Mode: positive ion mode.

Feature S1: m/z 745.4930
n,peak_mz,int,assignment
1,87.0430,117,
2,89.0598,961,C4H9O2+
3,131.0705,104,
4,133.0859,1212,C6H13O3+
5,177.1108,628,
6,199.1687,10000,C12H23O2+
7,200.1721,1311,
8,221.1370,124,
9,243.1944,323,
10,287.2193,129,
11,331.2490,297,
12,745.4919,143,C36H73O15+ (precursor)
Result: Tentatively CCCCCCCCCC(=O)OCCOCCOCCOCCOCCOCCOCCOCCOCCOCCOCCOCCOCCO (C36H72O15, [M+H]+). Estimated probability 0.68. RT = 226 s.
Structure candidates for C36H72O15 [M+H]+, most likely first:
  CCCCCCCCCC(=O)OCCOCCOCCOCCOCCOCCOCCOCCOCCOCCOCCOCCOCCO, p=0.68
  other, p=0.32

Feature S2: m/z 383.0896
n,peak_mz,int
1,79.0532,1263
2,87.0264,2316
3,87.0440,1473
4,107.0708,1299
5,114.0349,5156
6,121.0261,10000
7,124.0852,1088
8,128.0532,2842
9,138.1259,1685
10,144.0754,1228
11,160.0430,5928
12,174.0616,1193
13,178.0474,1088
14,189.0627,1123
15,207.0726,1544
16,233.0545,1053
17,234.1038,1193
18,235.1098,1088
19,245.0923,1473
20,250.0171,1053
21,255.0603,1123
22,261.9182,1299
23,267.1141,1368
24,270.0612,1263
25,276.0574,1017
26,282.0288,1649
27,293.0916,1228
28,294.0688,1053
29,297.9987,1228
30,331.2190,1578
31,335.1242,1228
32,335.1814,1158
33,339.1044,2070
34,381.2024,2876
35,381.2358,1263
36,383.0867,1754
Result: The ion is C16H19N2O7S+. A better scan would help confirm this. RT = 129 s

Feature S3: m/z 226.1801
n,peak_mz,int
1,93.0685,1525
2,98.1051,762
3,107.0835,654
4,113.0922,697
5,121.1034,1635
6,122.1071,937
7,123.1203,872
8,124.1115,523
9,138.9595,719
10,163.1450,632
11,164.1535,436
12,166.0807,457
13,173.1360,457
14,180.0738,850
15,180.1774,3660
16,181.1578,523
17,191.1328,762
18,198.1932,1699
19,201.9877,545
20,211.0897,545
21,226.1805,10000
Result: Best ion formula, uncertain: C13H24NO2+. RT = 180 s

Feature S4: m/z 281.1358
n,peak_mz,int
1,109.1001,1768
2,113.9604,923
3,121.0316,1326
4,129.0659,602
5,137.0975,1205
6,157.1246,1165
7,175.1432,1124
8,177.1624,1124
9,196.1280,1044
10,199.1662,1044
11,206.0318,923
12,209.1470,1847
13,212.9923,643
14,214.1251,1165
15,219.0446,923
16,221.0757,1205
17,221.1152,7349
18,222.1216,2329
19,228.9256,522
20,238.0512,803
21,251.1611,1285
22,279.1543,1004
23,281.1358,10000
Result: Best ion formula, uncertain: C13H22NaO5+. This ion alone may not settle the call. RT = 182 s

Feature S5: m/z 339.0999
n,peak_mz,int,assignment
1,87.0432,460,C4H7O2+
2,89.0588,1302,C4H9O2+
3,95.0763,266,
4,98.9769,260,
5,102.0654,371,
6,121.0280,7095,C7H5O2+
7,128.0520,2173,C6H10NS+
8,133.0849,2228,C6H13O3+
9,142.0925,310,
10,144.0766,1364,
11,145.0135,477,C5H5O5+ (loss of C10H14N2S)
12,161.0651,1081,
13,163.0277,322,
14,166.0881,809,
15,174.0583,2483,C7H12NO2S+ (loss of C8H7NO3)
16,178.0533,504,C6H12NO3S+ (loss of C9H7NO2)
17,183.0795,488,
18,184.1477,288,
19,188.1106,294,
20,189.0416,693,
21,207.0505,1353,
22,207.0806,360,
23,208.0808,454,
24,217.0880,288,
25,221.1368,366,
26,233.0740,399,
27,240.1120,283,
28,251.0776,2206,C12H13NO5+•
29,277.0920,504,
30,283.1706,432,
31,293.0958,1081,C14H17N2O3S+ (loss of CH2O2)
32,294.1003,460,
33,315.1625,366,
34,321.1136,615,
35,337.1683,10000,
36,339.0995,3171,C15H19N2O5S+ (precursor)
Result: Ion C15H19N2O5S+, likely [M+H]+ of C15H18N2O5S; structure open. A better scan would help confirm this. Estimated probability 0.84. RT = 141 s.
Structure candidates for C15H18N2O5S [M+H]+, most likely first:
  CC1(C)SC(CNC(=O)C(=O)c2ccc(O)cc2)NC1C(=O)O (in silico), p=0.10
  CC1(C)SC(C(C=O)NC(=O)c2ccccc2O)NC1C(=O)O (in silico), p=0.04
  other, p=0.86

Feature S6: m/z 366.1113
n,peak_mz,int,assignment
1,86.1015,308,
2,87.0289,354,
3,89.0614,223,
4,99.0473,171,
5,100.0208,157,
6,113.0266,197,
7,114.0360,2467,C5H8NS+
8,115.0227,157,
9,115.0368,302,
10,116.0312,453,
11,142.0343,479,
12,160.0110,203,
13,160.0424,10000,C6H10NO2S+
14,161.0447,676,
15,162.0488,151,
16,162.9208,171,
17,168.0114,262,
18,183.0791,217,
19,185.9789,223,
20,207.0744,1063,
21,208.8708,243,
22,242.9913,184,
23,247.9926,184,
24,262.0795,203,
25,265.9018,341,
26,288.9155,164,
27,290.1007,177,
28,333.1571,171,
29,337.1964,367,
30,341.1804,157,
31,343.8801,197,
32,357.2310,217,
33,360.2127,230,
34,361.9220,223,
35,364.1368,217,
36,364.1790,197,
Result: Ion C16H20N3O5S+, likely [M+H]+ of C16H19N3O5S; structure open. A better scan would help confirm this. Estimated probability 0.85. RT = 46 s.
Structure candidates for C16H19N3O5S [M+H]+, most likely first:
  Amoxicillin, CC1(C)SC2C(NC(=O)C(N)c3ccc(O)cc3)C(=O)N2C1C(=O)O, p=0.16
  other, p=0.84

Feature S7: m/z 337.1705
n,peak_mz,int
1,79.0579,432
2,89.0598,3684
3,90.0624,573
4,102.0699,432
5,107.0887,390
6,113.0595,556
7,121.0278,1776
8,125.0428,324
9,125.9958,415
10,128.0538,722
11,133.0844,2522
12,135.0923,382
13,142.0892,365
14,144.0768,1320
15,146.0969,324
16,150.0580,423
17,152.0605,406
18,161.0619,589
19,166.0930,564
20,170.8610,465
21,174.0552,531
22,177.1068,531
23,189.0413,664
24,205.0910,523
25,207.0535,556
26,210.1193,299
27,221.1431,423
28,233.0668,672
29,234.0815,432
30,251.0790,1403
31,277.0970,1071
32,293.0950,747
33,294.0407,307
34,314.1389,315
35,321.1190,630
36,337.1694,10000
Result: Fragments with one fitting formula: 146.0969 C10H12N+, 89.0598 C4H9O2+. Commonly read as 89.0598 (polyethylene glycol unit), though other structures fit. No formula scored well. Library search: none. RT = 143 s

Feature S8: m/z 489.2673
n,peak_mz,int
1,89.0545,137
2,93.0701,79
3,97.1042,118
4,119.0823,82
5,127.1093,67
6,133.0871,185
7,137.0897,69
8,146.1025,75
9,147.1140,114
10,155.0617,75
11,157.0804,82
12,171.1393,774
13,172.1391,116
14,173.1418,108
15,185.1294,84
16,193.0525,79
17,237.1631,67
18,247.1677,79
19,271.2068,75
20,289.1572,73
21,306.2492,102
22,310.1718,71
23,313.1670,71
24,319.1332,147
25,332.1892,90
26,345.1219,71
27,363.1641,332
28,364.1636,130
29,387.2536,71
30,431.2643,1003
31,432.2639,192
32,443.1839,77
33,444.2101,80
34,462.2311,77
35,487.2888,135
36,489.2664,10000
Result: Fragments with one fitting formula: 93.0701 C7H9+. No formula scored well. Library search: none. RT = 203 s

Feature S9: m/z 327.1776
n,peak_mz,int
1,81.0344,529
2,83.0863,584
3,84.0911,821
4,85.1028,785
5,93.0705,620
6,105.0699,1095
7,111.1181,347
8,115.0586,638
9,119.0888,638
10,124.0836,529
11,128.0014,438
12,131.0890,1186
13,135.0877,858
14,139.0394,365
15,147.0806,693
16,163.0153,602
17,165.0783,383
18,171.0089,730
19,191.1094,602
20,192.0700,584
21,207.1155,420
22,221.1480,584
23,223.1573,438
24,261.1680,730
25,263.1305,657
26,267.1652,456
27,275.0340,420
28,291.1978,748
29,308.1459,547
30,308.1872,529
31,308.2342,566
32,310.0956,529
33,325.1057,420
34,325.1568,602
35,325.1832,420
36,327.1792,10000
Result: Fragments with one fitting formula: 105.0699 C8H9+, 93.0705 C7H9+, 83.0863 C6H11+, 81.0344 C5H5O+. No formula scored well. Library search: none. RT = 163 s

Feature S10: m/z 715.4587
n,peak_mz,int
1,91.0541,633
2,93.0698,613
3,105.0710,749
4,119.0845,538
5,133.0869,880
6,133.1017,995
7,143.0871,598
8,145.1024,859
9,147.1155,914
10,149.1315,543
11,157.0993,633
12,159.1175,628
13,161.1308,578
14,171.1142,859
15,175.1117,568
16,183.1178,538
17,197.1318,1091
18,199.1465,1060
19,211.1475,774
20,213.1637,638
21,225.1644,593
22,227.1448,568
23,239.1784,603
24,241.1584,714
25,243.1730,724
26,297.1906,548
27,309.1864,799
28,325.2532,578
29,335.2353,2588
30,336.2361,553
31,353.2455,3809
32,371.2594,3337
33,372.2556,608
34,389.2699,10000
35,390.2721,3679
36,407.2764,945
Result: Fragments with one fitting formula: 159.1175 C12H15+, 133.1017 C10H13+, 93.0698 C7H9+, 91.0541 C7H7+. No formula scored well. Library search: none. RT = 221 s

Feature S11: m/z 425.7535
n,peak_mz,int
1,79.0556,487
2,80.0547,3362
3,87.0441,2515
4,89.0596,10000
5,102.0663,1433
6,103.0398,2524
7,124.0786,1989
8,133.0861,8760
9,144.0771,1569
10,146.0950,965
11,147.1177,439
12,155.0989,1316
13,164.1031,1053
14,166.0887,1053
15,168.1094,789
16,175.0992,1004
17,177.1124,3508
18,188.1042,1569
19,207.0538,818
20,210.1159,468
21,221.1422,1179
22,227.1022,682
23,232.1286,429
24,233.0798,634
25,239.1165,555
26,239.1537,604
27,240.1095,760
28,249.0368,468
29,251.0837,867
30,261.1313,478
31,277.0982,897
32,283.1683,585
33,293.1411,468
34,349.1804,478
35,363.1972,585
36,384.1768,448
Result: Fragments with one fitting formula: 133.0861 C6H13O3+, 103.0398 C4H7O3+, 89.0596 C4H9O2+, 87.0441 C4H7O2+. Commonly read as 133.0861 (polyethylene glycol unit), 89.0596 (polyethylene glycol unit), though other structures fit. No formula scored well. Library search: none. RT = 151 s

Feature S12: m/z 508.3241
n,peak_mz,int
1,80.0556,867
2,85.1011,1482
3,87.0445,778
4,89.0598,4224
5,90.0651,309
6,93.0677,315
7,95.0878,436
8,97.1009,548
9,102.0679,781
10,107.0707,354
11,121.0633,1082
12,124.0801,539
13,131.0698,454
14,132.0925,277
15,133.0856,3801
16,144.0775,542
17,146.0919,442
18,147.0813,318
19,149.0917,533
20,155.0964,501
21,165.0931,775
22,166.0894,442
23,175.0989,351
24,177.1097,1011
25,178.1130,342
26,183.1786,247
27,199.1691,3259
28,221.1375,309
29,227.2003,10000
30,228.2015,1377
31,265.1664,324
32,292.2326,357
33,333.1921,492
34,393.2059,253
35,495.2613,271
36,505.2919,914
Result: Fragments with one fitting formula: 149.0917 C5H13N2O3+, 97.1009 C7H13+, 89.0598 C4H9O2+, 87.0445 C4H7O2+, 85.1011 C6H13+. Commonly read as 89.0598 (polyethylene glycol unit), though other structures fit. No formula scored well. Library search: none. RT = 256 s

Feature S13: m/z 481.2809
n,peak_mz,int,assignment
1,87.0433,1097,C4H7O2+
2,89.0593,1443,C4H9O2+
3,99.0430,1859,C5H7O2+
4,107.0874,1083,
5,131.0834,687,
6,133.0854,1014,C6H13O3+
7,161.0956,761,C11H13O+
8,171.1172,738,C13H15+
9,183.1190,687,
10,199.1305,579,
11,205.1202,677,
12,221.1354,692,
13,229.1590,822,C16H21O+
14,233.1564,706,
15,271.1689,692,C18H23O2+
16,313.1822,602,
17,347.1838,645,C20H27O5+ (loss of C6H14O3)
18,367.1876,906,
19,380.3265,897,
20,382.3478,649,
21,387.2184,785,C23H31O5+ (loss of C3H10O3)
22,403.2492,1055,C24H35O5+ (loss of C2H6O3)
23,409.2368,1279,C26H33O4+ (loss of H8O4)
24,410.2408,803,
25,421.2558,1785,C24H37O6+ (loss of C2H4O2)
26,422.2669,701,
27,427.2472,3088,C26H35O5+ (loss of 3 H2O)
28,428.2480,743,
29,435.2753,1042,C25H39O6+ (loss of CH2O2)
30,445.2567,1775,C26H37O6+ (loss of 2 H2O)
31,463.2709,10000,C26H39O7+ (loss of H2O)
32,464.2700,1639,
33,478.2870,1434,
34,479.2630,616,
35,479.2922,649,
36,481.2789,7119,C26H41O8+ (precursor)
Result: Best ion formula, uncertain: C26H41O8+. A better scan would help confirm this. Estimated probability 0.73. RT = 169 s

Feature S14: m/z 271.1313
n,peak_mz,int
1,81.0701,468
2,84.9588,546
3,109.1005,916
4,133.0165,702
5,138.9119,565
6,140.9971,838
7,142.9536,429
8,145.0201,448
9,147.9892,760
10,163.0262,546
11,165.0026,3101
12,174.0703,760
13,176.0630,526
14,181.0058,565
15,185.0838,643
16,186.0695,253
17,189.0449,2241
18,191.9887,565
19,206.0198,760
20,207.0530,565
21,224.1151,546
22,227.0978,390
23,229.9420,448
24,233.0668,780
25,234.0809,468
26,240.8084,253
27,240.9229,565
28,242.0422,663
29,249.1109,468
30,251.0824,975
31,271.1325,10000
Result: Fragments with one fitting formula: 109.1005 C8H13+, 81.0701 C6H9+. No formula scored well. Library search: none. RT = 115 s

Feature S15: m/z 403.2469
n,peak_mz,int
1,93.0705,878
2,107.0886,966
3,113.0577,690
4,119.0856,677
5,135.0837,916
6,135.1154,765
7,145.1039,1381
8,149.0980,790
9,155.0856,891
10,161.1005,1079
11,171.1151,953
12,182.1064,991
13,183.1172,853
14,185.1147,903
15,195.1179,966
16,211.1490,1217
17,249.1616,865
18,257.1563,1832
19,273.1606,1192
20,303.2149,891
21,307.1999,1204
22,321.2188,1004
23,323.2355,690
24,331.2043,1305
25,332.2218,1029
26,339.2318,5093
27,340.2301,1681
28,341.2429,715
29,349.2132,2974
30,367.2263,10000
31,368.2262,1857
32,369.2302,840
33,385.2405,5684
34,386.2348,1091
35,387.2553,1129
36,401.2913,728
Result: The ion is C24H35O5+. A better scan would help confirm this. RT = 182 s

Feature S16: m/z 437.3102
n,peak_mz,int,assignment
1,81.0687,159,
2,89.0595,452,C4H9O2+
3,93.0707,126,
4,133.0855,311,
5,177.1622,101,
6,199.1686,10000,C12H23O2+
7,200.1726,1281,
8,299.2597,131,
9,319.1893,112,
10,379.2073,257,
11,435.2297,105,
Result: Tentatively CCCCCCCCCC(=O)OCCOCCOCCOCCOCCOCCO (C22H44O8, [M+H]+). Class: Fatty Acyls. Estimated probability 0.57. RT = 234 s.
Structure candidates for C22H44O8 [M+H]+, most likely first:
  CCCCCCCCCC(=O)OCCOCCOCCOCCOCCOCCO, p=0.57
  other, p=0.43

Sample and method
Sample origin: Homo sapiens
Instrument: maXis
Sample metadata: extract: 90% ethanol; material: feces (swab extract); method: RP C18 LC-MS/MS positive, maXis qTOF
Project: AMG 500 antibiotics 09222016
MassIVE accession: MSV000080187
